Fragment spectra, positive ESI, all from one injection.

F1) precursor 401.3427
125.092/0.058, 127.111/0.241 "C8H15O+", 141.070/0.065 "C11H9+", 159.115/0.058, 163.163/0.074, 173.123/0.058, 175.146/0.078, 197.019/0.072, 197.136/0.054 "C15H17+", 201.172/0.078, 203.183/0.056 "C15H23+", 229.200/0.136 "C17H25+", 237.823/0.054, 257.224/0.076, 261.984/0.060, 285.252/0.062, 288.276/0.053, 345.002/0.054, 345.253/0.053, 365.324/0.268 "C27H41+", 367.319/0.053, 383.330/1.000 "C27H43O+", 384.337/0.187, 399.071/0.056, 399.175/0.230, 399.230/0.056, 399.314/0.313, 401.339/0.150
Result: C27H45O2+; most likely C27H44O2 as [M+H]+. No structure assigned. Likely class: Steroids and steroid derivatives. RT 5.3 min.
Ranked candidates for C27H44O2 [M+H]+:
- alfacalcidol, C=C1C(=CC=C2CCCC3(C)C2CCC3C(C)CCCC(C)C)CC(O)CC1O (47%)
- cholesta-5,7-dien-3beta,25-diol, CC(CCCC(C)(C)O)C1CCC2C3=CC=C4CC(O)CCC4(C)C3CCC21C (5%)
- cholesta-5,7-dien-3beta,24S-diol, CC(C)C(O)CCC(C)C1CCC2C3=CC=C4CC(O)CCC4(C)C3CCC21C (5%)
- Cholesta-5,7-diene-1,3-diol, CC(C)CCCC(C)C1CCC2C3=CC=C4CC(O)CC(O)C4(C)C3CCC21C (4%)
- something else (39%)

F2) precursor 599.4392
87.080/0.084 "C5H11O+", 99.080/0.115 "C6H11O+", 115.076/0.115 "C6H11O2+", 117.092/1.000 "C6H13O2+", 118.095/0.084, 168.014/0.072, 175.134/0.711 "C9H19O3+", 176.139/0.122, 178.141/0.072, 211.095/0.119, 223.051/0.076, 233.178/0.651 "C12H25O4+", 234.186/0.088, 290.111/0.072, 291.218/0.222 "C15H31O5+", 292.226/0.072, 337.104/0.103, 347.100/0.072, 349.263/0.148 "C18H37O6+", 383.197/0.134, 385.009/0.105, 425.301/0.105, 465.347/0.110 "C24H49O8+", 536.019/0.095, 539.663/0.084, 597.291/0.076, 597.358/0.093, 599.431/0.334
Result: [M+H]+ of C30H62O11; best candidate, uncertain: PPG (10), CC(O)COC(C)COC(C)COC(C)COC(C)COC(C)COC(C)COC(C)COC(C)COC(C)CO. Likely class: Organooxygen compounds. RT 4.8 min.
Ranked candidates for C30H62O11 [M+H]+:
- PPG (10), CC(O)COC(C)COC(C)COC(C)COC(C)COC(C)COC(C)COC(C)COC(C)COC(C)CO (53%)
- CC(O)COC(C)COC(C)COC(C)COC(C)COCC(C)OCC(C)OCC(C)OCC(C)OCC(C)O (17%)
- something else (30%)

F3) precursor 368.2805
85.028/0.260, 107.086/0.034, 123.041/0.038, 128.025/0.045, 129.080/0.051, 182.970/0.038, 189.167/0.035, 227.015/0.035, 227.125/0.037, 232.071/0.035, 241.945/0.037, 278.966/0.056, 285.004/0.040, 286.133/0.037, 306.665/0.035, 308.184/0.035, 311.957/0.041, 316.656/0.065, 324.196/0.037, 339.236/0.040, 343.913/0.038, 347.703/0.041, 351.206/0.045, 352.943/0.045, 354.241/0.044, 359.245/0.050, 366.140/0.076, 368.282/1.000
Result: The ion is C21H38NO4+. This scan alone may not settle the call. RT 4.9 min.

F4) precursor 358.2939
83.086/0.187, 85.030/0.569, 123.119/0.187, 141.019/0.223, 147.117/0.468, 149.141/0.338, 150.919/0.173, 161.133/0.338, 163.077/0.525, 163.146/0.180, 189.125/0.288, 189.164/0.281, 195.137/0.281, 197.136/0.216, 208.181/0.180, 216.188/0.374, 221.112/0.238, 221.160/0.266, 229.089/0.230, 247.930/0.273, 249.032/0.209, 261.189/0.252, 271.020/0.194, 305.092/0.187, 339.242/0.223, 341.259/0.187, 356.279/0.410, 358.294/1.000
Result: Ion formula probably C20H40NO4+. This scan alone may not settle the call. RT 5.1 min.

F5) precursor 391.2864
95.088/0.031, 121.102/0.038, 145.101/0.036, 147.117/0.037, 151.117/0.025, 159.120/0.068, 185.134/0.029, 199.149/0.048 "C15H19+", 207.137/0.027, 213.163/0.038, 223.152/0.029, 227.178/0.049, 241.193/0.037, 247.167/0.035, 309.255/0.025, 310.989/0.025, 319.247/0.064 "C24H31+", 337.254/0.282 "C24H33O+", 338.260/0.074, 355.212/0.031, 355.265/1.000 "C24H35O2+", 356.268/0.193, 357.260/0.039, 360.012/0.026, 373.276/0.515 "C24H37O3+", 374.278/0.082, 375.291/0.056, 391.287/0.070 "C24H39O4+ (precursor)"
Result: Likely cholic acid, CC(CCC(=O)O)C1CCC2C3C(O)CC4CC(O)CCC4(C)C3CC(O)C12C or a close isomer (C24H40O5, [M+H-H2O]+). Likely class: Steroids and steroid derivatives. RT 4.9 min.
Ranked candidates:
- Apocholic acid, CC(CCC(=O)O)C1CCC2=C3CCC4CC(O)CCC4(C)C3CC(O)C21C as [M+H]+ (30%)
- cholic acid, CC(CCC(=O)O)C1CCC2C3C(O)CC4CC(O)CCC4(C)C3CC(O)C12C as [M+H-H2O]+ (17%)
- 3a,7k-chenodeoxy-cholic-acid, CC(CCC(=O)O)C1CCC2C3C(=O)CC4CC(O)CCC4(C)C3CCC12C as [M+H]+ (8%)
- 3beta-Hydroxy-11-oxo-5beta-cholan-24-oic Acid, CC(CCC(=O)O)C1CCC2C3CCC4CC(O)CCC4(C)C3C(=O)CC12C as [M+H]+ (6%)
- something else (39%)

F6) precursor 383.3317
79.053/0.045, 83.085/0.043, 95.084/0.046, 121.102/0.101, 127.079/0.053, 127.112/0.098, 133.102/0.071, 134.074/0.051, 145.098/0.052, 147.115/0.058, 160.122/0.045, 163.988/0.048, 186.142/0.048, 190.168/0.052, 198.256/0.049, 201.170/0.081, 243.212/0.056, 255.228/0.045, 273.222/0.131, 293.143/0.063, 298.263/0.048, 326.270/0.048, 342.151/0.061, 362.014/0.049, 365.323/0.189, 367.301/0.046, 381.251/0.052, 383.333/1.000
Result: Ion formula probably C27H43O+. RT 5.3 min.

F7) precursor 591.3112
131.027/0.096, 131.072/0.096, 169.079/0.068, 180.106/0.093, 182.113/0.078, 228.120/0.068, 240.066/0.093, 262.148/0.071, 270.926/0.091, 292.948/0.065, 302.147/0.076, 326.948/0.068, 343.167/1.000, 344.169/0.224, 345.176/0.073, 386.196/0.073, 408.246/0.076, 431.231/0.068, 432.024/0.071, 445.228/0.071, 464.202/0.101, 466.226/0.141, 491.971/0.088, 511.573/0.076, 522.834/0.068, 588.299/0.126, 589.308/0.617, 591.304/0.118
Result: Ion formula probably C33H41N4O6+. The selected precursor is its M+2 isotope peak. RT 5.1 min.

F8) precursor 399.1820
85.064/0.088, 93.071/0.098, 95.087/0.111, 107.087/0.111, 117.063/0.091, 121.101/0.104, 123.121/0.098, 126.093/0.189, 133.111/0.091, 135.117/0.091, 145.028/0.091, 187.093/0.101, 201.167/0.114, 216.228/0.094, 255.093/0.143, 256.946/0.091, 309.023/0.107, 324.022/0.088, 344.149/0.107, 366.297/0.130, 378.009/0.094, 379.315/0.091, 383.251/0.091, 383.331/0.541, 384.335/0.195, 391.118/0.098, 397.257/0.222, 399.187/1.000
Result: Low-mass fragments fit 107.087 C8H11+, 95.087 C7H11+, 93.071 C7H9+. RT 5.3 min.

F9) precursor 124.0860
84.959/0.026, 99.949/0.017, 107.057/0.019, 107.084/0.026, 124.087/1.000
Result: Ion formula probably C6H10N3+. This scan alone may not settle the call. RT 5.3 min.

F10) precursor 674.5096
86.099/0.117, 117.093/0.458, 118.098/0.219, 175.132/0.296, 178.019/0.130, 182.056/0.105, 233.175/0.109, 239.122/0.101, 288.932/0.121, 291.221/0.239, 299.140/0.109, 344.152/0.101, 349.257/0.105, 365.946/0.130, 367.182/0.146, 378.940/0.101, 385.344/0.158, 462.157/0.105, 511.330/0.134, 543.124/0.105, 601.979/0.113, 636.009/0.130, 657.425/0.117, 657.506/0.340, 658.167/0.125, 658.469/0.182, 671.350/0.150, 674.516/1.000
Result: Ion formula probably C33H72NO12+. This scan alone may not settle the call. RT 5.1 min.

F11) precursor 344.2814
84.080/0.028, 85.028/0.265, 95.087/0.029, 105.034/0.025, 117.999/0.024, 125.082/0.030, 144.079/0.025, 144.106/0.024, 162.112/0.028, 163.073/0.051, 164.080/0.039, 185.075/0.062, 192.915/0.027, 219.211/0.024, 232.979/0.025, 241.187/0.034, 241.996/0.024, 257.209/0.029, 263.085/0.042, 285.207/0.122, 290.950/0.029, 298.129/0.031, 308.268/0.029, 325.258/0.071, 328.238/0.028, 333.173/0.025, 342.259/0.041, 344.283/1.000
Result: Ion formula probably C19H38NO4+. RT 4.9 min.

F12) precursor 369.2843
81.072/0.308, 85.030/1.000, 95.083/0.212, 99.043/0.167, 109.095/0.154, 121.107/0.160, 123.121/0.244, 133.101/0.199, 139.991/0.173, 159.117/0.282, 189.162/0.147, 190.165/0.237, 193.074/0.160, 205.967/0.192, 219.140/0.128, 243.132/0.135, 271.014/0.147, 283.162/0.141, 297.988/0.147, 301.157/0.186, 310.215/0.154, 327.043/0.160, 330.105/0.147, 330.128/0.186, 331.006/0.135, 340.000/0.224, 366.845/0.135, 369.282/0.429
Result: Low-mass fragments fit 85.030 C4H5O2+, 81.072 C6H9+. RT 5.0 min.

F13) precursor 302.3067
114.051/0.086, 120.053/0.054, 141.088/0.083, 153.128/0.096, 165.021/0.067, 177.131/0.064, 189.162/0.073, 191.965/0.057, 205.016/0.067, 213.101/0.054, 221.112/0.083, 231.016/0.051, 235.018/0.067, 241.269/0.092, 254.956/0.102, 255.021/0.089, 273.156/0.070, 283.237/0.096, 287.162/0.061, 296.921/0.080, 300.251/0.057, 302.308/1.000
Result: Ion formula probably C18H40NO2+. This scan alone may not settle the call. RT 5.2 min.

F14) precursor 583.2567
141.007/0.090, 196.101/0.100, 199.024/0.100, 211.100/0.115, 226.113/0.084, 227.129/0.106, 284.158/0.100, 285.126/0.084, 297.124/0.315, 298.124/0.087, 299.144/0.168, 331.174/0.106 "C23H23O2+", 339.741/0.100, 344.169/0.206 "C23H22NO2+", 368.917/0.090, 376.142/0.087, 405.210/0.084, 419.203/0.103, 440.708/0.087, 455.343/0.084, 462.185/0.112 "C29H24N3O3+", 466.227/0.165 "C27H32NO6+", 477.191/0.090 "C29H25N4O3+", 483.371/0.109, 526.038/0.090, 555.113/0.100, 566.234/0.143 "C33H32N3O6+", 583.263/1.000 "C33H35N4O6+ (precursor)"
Result: Ion formula probably C33H35N4O6+. This scan alone may not settle the call. RT 5.0 min.

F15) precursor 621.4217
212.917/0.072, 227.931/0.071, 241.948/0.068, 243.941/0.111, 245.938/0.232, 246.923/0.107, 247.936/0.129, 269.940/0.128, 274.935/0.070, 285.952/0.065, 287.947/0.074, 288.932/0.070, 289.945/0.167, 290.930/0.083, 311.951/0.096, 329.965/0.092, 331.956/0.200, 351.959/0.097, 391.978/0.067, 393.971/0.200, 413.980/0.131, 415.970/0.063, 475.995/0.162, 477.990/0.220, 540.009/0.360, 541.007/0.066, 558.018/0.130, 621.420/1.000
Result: The ion is C30H62NaO11+. Another ion of the same compound would help confirm this. Some main peaks are unassigned, so the spectrum may be mixed. RT 4.8 min.

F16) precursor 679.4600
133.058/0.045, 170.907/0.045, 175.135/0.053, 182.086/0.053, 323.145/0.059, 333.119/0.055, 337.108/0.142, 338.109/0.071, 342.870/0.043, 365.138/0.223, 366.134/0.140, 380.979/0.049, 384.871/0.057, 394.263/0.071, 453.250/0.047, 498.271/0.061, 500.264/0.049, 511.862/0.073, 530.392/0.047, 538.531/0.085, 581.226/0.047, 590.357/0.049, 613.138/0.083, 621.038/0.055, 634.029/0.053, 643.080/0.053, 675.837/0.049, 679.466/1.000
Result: Ion formula probably C33H68NaO12+. Another ion of the same compound would help confirm this. RT 5.1 min.

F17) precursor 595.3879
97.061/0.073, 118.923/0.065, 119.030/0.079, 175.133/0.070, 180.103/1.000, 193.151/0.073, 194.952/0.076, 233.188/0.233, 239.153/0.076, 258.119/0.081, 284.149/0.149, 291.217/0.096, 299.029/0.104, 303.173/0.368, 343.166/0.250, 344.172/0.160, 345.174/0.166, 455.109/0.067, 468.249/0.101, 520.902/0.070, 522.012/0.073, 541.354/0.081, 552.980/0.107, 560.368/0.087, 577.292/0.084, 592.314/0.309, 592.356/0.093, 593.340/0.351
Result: Ion formula probably C33H55O9+. This scan alone may not settle the call. Some main peaks are unassigned, so the spectrum may be mixed. RT 4.8 min.

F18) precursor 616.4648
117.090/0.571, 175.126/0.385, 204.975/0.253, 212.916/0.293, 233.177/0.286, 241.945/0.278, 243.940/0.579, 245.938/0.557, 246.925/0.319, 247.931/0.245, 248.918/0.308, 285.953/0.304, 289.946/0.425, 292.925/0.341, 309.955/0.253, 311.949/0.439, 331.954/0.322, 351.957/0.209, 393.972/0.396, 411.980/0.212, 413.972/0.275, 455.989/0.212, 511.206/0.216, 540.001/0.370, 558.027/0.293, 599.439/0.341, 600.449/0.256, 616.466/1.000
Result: The ion is C30H66NO11+. This scan alone may not settle the call. Some main peaks are unassigned, so the spectrum may be mixed. RT 4.8 min.

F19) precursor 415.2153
83.049/0.030, 85.066/0.031, 107.082/0.035, 116.003/0.025, 119.086/1.000 "C9H11+", 120.093/0.104, 129.056/0.030, 133.067/0.070 "C9H9O+", 135.084/0.106, 135.117/0.032, 154.072/0.031, 163.042/0.038, 175.093/0.038, 176.982/0.027, 191.055/0.026, 203.064/0.035, 209.105/0.047 "C8H17O6+", 225.169/0.032, 235.136/0.040, 281.144/0.048, 285.198/0.025, 285.250/0.025, 289.941/0.033, 335.985/0.032, 348.421/0.026, 365.030/0.029, 413.284/0.062, 415.212/0.112 "C24H31O6+ (precursor)"
Result: C24H31O6+; most likely C24H30O6 as [M+H]+. No structure assigned. RT 5.0 min.
Ranked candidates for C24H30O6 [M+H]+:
- Austinoneol, C=C1C2(C)CC3=C(C)C4(C=CC(=O)OC4(C)C)CCC3(C)C1(C(=O)OC)C(=O)C2O (10%)
- Dimethyldibenzylidene sorbitol, Cc1ccc(C2OC3COC(c4ccc(C)c(C)c4)OC3C(C(O)CO)O2)cc1C (4%)
- something else (86%)

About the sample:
Organism: Homo sapiens
Mass spectrometer: impact
Study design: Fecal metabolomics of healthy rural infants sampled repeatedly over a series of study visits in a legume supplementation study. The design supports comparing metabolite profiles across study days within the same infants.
Material: feces
Clinical group: healthy
Method: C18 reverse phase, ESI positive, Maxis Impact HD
Time: day 0
Extract: ethanol-water (9:1)
Title: Malawi Legume Study
